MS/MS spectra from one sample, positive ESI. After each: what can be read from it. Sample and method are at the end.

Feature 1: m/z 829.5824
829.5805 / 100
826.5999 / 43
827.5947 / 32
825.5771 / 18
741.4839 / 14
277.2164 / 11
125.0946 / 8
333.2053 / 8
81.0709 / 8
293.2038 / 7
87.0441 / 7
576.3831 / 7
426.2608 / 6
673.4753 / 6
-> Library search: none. No formula scored well. Fragments with one fitting formula: 87.0441 C4H7O2+, 81.0709 C6H9+. Observed at 12.9 min.

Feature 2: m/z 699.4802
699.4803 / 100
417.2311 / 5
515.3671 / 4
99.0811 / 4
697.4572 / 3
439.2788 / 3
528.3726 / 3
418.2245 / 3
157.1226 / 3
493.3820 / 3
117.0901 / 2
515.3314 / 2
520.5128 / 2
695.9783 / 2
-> Tentative composition C40H68NaO8+. Observed at 12.4 min.

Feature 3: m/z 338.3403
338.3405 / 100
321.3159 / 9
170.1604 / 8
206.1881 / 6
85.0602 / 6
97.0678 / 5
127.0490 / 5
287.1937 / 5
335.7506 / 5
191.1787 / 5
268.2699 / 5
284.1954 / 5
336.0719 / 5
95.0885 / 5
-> Tentative composition C22H44NO+. Observed at 13.6 min.

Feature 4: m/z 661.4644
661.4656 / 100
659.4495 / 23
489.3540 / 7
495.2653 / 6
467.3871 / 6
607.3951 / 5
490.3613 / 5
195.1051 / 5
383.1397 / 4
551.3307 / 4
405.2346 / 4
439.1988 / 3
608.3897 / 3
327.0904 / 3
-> Tentative composition C37H66NaO8+. The call may need more than this one scan. Observed at 12.1 min.

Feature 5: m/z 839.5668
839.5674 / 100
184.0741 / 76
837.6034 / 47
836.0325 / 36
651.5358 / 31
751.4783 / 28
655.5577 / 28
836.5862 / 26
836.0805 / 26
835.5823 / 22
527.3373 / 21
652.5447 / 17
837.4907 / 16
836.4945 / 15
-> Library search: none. No formula scored well. Observed at 11.8 min.

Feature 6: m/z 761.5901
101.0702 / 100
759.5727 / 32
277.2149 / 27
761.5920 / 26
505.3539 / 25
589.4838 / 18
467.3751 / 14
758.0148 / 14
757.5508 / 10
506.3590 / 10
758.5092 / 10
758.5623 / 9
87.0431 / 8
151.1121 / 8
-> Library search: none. No formula scored well. Fragments with one fitting formula: 101.0702 C4H9N2O+, 87.0431 C4H7O2+. Observed at 13.8 min.

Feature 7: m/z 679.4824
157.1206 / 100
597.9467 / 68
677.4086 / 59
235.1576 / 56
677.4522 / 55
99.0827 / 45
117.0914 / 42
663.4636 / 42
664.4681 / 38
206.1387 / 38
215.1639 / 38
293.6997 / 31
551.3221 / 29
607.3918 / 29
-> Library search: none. No formula scored well. Observed at 12.0 min.

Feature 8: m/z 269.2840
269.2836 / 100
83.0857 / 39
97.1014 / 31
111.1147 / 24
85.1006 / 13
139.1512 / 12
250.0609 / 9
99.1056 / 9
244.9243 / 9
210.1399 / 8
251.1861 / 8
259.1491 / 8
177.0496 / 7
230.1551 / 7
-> Likely formula C18H36O ([M+H]+, ion C18H37O+). Observed at 11.7 min.

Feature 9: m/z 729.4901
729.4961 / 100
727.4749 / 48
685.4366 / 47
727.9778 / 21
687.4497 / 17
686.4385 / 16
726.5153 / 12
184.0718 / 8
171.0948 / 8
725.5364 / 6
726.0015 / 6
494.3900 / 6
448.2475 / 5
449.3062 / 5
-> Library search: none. No formula scored well. Observed at 12.3 min.

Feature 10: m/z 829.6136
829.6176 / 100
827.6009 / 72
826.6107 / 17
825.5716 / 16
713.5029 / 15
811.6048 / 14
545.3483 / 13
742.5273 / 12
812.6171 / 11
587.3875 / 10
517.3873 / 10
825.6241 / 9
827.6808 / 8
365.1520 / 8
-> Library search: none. No formula scored well. Losses from the precursor: H2O to 811.6048. Observed at 14.1 min.

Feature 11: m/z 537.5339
282.2793 / 100 "C18H36NO+"
537.5345 / 54 "C34H69N2O2+ precursor"
283.2806 / 15
281.2919 / 12
299.3043 / 11 "C18H39N2O+"
535.3841 / 7
515.9242 / 6
359.2752 / 4
515.4149 / 4
-> [M+H]+ of C34H68N2O2; a weak lead is N-[2-(hexadecanoylamino)ethyl]hexadecanamide, CCCCCCCCCCCCCCCC(=O)NCCNC(=O)CCCCCCCCCCCCCCC or something close to it. Likely class: Fatty Acyls. (p = 0.67). Observed at 11.2 min.
Structure candidates for C34H68N2O2 [M+H]+, most likely first: N-[2-(hexadecanoylamino)ethyl]hexadecanamide, CCCCCCCCCCCCCCCC(=O)NCCNC(=O)CCCCCCCCCCCCCCC: 0.67; something else: 0.33

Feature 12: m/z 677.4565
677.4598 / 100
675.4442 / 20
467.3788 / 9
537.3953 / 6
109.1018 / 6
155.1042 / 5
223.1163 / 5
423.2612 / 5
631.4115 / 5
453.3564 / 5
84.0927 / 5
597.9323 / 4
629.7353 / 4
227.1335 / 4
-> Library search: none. No formula scored well. Losses from the precursor: C2H6O to 631.4115. Fragments with one fitting formula: 109.1018 C8H13+. Observed at 11.5 min.

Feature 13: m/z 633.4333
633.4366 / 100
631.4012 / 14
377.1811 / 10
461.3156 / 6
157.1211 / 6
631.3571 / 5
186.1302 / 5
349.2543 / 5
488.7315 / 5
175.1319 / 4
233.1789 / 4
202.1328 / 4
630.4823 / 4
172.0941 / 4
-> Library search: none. No formula scored well. Observed at 11.8 min.

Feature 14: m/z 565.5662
565.5665 / 100 "C36H73N2O2+ precursor"
310.3094 / 99 "C20H40NO+"
282.2782 / 89 "C18H36NO+"
299.3019 / 24
327.3436 / 23
281.3008 / 16
309.3253 / 15 "C20H41N2+"
283.2897 / 12
310.2448 / 9
562.3283 / 9
311.3146 / 8
328.3400 / 8
562.3615 / 8
190.1273 / 6
-> Tentative composition C36H73N2O2+. This scan alone may not settle the call. (p = 0.70). Observed at 13.8 min.
Structure candidates for C36H72N2O2 [M+H]+, most likely first: N-[2-(hexadecanoylamino)ethyl]octadecanamide, CCCCCCCCCCCCCCCCCC(=O)NCCNC(=O)CCCCCCCCCCCCCCC: 0.13; 2-[1-(octadecanoylamino)ethyl]hexadecanamide, CCCCCCCCCCCCCCCCCC(=O)NC(C)C(CCCCCCCCCCCCCC)C(N)=O: 0.03; something else: 0.84

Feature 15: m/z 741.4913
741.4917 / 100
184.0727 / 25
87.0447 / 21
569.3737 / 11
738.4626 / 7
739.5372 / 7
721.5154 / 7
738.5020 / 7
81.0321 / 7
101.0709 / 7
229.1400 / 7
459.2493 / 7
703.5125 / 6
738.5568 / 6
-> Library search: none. No formula scored well. Fragments with one fitting formula: 101.0709 C4H9N2O+, 87.0447 C4H7O2+. Observed at 12.1 min.

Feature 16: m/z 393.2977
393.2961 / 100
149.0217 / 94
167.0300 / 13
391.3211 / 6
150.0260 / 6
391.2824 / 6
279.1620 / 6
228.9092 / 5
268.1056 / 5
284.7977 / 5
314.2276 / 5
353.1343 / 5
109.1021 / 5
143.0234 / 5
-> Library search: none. No formula scored well. Fragments with one fitting formula: 109.1021 C8H13+. Observed at 11.3 min.

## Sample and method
Acquired on: maXis
Run type: blank
Title: CalTech murine model autism study
